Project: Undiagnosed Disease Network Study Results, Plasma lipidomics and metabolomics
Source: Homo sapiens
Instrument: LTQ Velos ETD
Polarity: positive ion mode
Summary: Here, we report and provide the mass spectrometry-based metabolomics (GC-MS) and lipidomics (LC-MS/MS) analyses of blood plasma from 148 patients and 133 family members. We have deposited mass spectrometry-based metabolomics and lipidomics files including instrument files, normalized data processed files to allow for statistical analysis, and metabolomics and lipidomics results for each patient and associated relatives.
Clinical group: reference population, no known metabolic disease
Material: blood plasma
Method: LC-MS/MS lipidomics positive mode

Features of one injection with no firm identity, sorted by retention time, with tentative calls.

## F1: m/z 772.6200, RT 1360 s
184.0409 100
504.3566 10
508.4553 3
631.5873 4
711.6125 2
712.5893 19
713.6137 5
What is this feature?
Best ion formula, uncertain: C44H87NO7P+. This scan alone may not settle the call.

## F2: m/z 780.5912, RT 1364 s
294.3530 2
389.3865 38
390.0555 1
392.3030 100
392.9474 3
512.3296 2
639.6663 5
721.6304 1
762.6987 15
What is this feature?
Best ion formula, uncertain: C45H83NO7P+.

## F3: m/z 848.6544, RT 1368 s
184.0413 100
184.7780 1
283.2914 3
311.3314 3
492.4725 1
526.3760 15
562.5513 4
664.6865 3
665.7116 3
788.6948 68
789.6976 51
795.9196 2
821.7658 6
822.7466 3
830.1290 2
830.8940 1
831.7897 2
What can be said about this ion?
Best ion formula, uncertain: C50H91NO7P+. This scan alone may not settle the call. Much of the strong signal is not assigned to this ion.
